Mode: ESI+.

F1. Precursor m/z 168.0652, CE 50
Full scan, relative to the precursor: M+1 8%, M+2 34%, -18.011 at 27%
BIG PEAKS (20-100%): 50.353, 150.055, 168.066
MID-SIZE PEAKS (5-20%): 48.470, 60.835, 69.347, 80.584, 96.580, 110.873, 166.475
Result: Mass differences fit H2O to 150.055. Ion formula C8H10NO3+; adduct and structure open. A better scan would help confirm this. Some main peaks are unassigned, so the spectrum may be mixed. Elutes at 3.1 min.

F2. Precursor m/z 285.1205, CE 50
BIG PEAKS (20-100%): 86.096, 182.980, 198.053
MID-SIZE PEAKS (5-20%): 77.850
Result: Ion formula C14H18N2NaO3+; adduct and structure open. This ion alone may not settle the call. The spectrum may be mixed. Elutes at 3.2 min.

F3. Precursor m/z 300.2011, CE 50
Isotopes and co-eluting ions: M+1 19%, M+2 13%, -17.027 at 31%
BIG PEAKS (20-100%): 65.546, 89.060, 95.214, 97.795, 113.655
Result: Ion formula C12H30NO7+; adduct and structure open. A better scan would help confirm this. Some main peaks are unassigned, so the spectrum may be mixed. Elutes at 3.1 min.

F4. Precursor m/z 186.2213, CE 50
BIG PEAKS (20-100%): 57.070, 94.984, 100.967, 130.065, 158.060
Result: Ion formula probably C12H28N+. Some main peaks are unassigned, so the spectrum may be mixed. The spectrum may be mixed. Elutes at 3.1 min.

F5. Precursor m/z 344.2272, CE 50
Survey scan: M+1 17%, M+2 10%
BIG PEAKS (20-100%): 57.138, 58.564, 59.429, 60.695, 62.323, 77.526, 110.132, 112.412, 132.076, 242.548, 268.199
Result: Ion formula probably C14H34NO8+. A better scan would help confirm this. Some main peaks are unassigned, so the spectrum may be mixed. Elutes at 3.1 min.

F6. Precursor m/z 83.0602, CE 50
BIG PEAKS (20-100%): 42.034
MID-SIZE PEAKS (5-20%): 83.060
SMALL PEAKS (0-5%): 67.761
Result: Ion formula C4H7N2+; adduct and structure open. A better scan would help confirm this. Elutes at 3.1 min.

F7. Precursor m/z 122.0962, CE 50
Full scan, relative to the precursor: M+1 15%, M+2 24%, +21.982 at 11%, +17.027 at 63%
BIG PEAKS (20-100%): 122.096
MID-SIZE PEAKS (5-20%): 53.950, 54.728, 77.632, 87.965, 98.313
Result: Ion formula C8H12N+; adduct and structure open. A better scan would help confirm this. Elutes at 3.1 min.

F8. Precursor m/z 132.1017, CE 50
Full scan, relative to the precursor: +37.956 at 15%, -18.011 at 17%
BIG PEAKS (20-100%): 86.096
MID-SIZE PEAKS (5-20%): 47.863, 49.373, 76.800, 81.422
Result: Mass differences fit CH2O2 to 86.096. Likely formula C6H13NO2 ([M+H]+, ion C6H14NO2+). A better scan would help confirm this. Elutes at 3.1 min.
Chance of each structure for C6H13NO2 [M+H]+: Isoleucine, CCC(C)C(N)C(=O)O 0.30; Leucine, CC(C)CC(N)C(=O)O 0.03; something else 0.67

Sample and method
Organism or sample type: Homo sapiens (uninfected)
Mass spectrometer: Thermo Orbitrap Exploris 240
Material: red blood cells
Time: 12 h
Dose: 41 µM
Health: uninfected
Sample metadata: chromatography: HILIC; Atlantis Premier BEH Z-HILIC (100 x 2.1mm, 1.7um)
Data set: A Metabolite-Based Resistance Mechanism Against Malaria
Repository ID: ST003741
